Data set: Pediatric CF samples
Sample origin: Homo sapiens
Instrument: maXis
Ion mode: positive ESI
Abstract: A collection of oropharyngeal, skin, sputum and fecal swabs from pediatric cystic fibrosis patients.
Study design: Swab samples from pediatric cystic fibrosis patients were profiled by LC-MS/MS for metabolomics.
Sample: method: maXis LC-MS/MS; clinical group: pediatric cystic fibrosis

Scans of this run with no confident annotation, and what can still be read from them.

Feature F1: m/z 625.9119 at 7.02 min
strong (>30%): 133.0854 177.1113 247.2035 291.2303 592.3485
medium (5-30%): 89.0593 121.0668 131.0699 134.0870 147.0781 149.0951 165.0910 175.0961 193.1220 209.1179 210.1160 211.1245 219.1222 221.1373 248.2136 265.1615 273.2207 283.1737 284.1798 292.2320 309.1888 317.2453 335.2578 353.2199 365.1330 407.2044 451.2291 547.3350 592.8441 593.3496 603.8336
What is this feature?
Low-mass fragments fit 165.0910 C10H13O2+, 131.0699 C6H11O3+, 89.0593 C4H9O2+.

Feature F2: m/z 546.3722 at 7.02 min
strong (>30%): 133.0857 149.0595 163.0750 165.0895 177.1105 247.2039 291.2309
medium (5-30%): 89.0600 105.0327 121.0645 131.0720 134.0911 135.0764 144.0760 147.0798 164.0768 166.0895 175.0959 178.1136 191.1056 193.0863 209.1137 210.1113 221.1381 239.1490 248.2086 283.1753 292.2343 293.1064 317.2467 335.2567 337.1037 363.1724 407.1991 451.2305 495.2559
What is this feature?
Low-mass fragments fit 144.0760 C5H10N3O2+, 133.0857 C6H13O3+, 121.0645 C8H9O+, 89.0600 C4H9O2+.

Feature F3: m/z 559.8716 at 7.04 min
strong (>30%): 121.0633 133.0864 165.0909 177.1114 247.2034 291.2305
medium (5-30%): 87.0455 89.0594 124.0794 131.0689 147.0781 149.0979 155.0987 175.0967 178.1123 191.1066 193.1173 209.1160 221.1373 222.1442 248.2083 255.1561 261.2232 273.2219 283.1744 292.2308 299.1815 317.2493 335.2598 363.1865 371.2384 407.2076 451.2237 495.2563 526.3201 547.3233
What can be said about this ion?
Low-mass fragments fit 89.0594 C4H9O2+.

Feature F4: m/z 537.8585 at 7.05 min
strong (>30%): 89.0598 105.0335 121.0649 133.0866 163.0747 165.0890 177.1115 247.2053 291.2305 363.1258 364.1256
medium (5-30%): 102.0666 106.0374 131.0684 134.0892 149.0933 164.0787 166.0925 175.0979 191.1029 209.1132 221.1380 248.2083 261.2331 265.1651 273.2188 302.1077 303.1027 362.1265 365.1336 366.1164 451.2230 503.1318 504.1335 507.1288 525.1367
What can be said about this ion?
Low-mass fragments fit 121.0649 C8H9O+, 89.0598 C4H9O2+.

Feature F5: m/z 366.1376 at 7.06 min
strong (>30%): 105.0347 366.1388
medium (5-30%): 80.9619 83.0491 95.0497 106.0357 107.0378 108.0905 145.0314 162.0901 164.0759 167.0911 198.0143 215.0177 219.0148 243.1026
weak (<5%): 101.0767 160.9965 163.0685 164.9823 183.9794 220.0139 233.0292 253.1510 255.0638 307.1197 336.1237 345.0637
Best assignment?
Low-mass fragments fit 95.0497 C6H7O+, 83.0491 C5H7O+.

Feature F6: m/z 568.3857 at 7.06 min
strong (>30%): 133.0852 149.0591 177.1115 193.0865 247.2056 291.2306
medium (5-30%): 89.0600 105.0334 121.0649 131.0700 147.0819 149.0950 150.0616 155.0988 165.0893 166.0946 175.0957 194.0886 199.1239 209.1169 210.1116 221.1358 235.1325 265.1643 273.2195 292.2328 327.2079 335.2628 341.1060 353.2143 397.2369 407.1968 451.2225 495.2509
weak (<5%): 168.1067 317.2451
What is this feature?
Low-mass fragments fit 131.0700 C6H11O3+, 121.0649 C8H9O+, 89.0600 C4H9O2+.

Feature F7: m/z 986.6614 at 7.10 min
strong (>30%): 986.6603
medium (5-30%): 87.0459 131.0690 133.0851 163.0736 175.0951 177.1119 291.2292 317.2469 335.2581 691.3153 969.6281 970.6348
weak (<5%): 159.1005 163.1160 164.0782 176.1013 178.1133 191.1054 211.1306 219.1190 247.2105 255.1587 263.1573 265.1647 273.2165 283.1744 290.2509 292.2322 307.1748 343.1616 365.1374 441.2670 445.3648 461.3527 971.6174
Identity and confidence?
Ion formula probably C49H96NO18+.
Assigned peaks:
- 986.6603 precursor
- 969.6281 C49H93O18+ loss of NH3
- 445.3648 C29H49O3+
- 441.2670 C20H41O10+
- 365.1374 C22H21O5+
- 343.1616 C16H25NO7+•
- 335.2581 C21H35O3+
- 317.2469 C21H33O2+
- 307.1748 C14H27O7+
- 283.1744 C12H27O7+
- 265.1647 C12H25O6+
- 255.1587 C14H23O4+
- 191.1054 C12H15O2+
- 177.1119 C8H17O4+
- 175.0951 C8H15O4+
- 159.1005 C8H15O3+
- 133.0851 C6H13O3+
- 131.0690 C6H11O3+
Candidates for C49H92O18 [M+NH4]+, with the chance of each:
- CCCCCCCCCc1ccc(OCCOCCOCCOCCOCCOCCOCCOCCOCCOCCOCCOCCOCCOCCOCCOCCOCCO)cc1, p=0.27
- something else, p=0.73

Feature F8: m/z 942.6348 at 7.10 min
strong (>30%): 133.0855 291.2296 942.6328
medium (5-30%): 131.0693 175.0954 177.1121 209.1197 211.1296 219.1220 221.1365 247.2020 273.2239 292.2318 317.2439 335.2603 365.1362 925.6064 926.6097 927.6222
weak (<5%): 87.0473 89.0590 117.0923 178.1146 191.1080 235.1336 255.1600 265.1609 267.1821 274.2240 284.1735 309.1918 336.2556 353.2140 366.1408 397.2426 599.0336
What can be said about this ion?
Ion formula probably C47H92NO17+.
Assigned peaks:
- 942.6328 precursor
- 925.6064 C47H89O17+ loss of NH3
- 397.2426 C18H37O9+
- 365.1362 C22H21O5+
- 335.2603 C24H33N+•
- 309.1918 C17H27NO4+•
- 291.2296 C19H31O2+
- 221.1365 C10H21O5+
- 219.1220 C10H19O5+
- 209.1197 C15H15N+•
- 177.1121 C8H17O4+
- 175.0954 C8H15O4+
- 133.0855 C6H13O3+
- 131.0693 C6H11O3+
- 89.0590 C4H9O2+
Candidates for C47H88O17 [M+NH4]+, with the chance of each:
- CCCCCCCCCc1ccc(OCCOCCOCCOCCOCCOCCOCCOCCOCCOCCOCCOCCOCCOCCOCCOCCO)cc1, p=0.37
- something else, p=0.63

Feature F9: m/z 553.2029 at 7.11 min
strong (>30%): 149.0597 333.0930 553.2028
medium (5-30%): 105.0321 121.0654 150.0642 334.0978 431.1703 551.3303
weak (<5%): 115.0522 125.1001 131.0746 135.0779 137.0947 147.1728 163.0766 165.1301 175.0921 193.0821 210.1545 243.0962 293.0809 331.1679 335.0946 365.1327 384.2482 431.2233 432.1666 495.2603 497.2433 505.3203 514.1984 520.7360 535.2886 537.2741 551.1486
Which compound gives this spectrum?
Ion formula probably C28H34NaO10+. This scan alone may not settle the call.
Assigned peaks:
- 553.2028 precursor
- 431.1703 C23H27O8+
- 333.0930 C15H18NaO7+
- 331.1679 C23H23O2+
- 293.0809 C18H13O4+
- 193.0821 C9H14NaO3+
- 149.0597 C9H9O2+
- 135.0779 C7H12NaO+
- 121.0654 C8H9O+

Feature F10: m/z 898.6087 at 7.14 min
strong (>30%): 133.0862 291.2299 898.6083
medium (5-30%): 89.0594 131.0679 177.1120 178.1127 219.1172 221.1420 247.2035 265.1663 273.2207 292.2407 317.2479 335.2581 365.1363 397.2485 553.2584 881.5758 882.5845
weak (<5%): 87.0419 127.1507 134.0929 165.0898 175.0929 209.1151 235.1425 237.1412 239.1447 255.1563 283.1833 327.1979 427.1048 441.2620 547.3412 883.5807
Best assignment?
Tentatively CCCCCCCCCc1ccc(OCCOCCOCCOCCOCCOCCOCCOCCOCCOCCOCCOCCOCCOCCOCCO)cc1 (C45H84O16, [M+NH4]+). This scan alone may not settle the call.
Assigned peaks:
- 898.6083 precursor
- 441.2620 C27H37O5+
- 427.1048 C15H23O14+
- 365.1363 C22H21O5+
- 335.2581 C21H35O3+
- 317.2479 C21H33O2+
- 291.2299 C19H31O2+
- 273.2207 C19H29O+
- 265.1663 C15H23NO3+•
- 219.1172 C17H15+
- 177.1120 C8H17O4+
- 165.0898 C10H13O2+
- 133.0862 C6H13O3+
- 89.0594 C4H9O2+
Candidates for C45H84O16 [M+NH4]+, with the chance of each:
- CCCCCCCCCc1ccc(OCCOCCOCCOCCOCCOCCOCCOCCOCCOCCOCCOCCOCCOCCOCCO)cc1, p=0.62
- something else, p=0.38

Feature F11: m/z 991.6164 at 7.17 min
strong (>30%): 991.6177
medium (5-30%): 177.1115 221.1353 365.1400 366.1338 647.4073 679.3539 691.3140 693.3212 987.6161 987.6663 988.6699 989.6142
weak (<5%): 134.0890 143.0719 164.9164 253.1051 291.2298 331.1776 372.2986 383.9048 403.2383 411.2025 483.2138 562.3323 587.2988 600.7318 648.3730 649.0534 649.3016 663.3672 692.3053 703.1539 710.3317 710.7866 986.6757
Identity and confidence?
Ion formula probably C49H92NaO18+. This ion alone may not settle the call.

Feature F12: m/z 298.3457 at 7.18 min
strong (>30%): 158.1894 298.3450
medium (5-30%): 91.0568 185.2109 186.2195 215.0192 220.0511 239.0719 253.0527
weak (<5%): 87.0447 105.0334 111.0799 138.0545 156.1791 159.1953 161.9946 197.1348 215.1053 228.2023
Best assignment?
Composition C20H44N+; not identified further.

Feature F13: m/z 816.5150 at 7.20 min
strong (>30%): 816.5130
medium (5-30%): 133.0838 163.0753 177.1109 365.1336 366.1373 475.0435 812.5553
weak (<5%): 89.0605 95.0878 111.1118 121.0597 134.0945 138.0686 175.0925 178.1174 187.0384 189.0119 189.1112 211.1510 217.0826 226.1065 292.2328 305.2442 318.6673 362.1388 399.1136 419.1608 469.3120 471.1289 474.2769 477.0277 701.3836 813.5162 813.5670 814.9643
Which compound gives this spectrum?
Ion formula probably C46H75NO9P+. This scan alone may not settle the call.

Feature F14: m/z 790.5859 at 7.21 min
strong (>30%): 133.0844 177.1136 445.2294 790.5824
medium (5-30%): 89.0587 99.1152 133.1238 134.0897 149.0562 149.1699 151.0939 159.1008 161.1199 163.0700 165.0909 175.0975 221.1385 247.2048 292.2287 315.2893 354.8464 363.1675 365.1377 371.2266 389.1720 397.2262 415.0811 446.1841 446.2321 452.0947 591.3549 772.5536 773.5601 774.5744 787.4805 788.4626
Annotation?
Ion formula probably C39H84NO14+.

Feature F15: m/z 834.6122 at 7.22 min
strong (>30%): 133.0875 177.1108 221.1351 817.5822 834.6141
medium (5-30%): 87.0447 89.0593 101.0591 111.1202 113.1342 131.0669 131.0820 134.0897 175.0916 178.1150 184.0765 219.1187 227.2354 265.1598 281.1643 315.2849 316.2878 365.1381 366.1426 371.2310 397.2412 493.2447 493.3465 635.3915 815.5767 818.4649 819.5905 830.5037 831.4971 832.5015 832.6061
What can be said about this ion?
Ion formula probably C41H88NO15+.

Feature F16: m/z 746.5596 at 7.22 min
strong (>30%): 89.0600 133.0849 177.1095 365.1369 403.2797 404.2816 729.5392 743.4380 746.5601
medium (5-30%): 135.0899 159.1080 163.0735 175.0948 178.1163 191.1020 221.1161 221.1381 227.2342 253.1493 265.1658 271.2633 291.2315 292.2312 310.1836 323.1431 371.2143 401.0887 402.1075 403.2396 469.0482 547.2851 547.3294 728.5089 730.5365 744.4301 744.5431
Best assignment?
Ion formula probably C37H80NO13+. This scan alone may not settle the call.
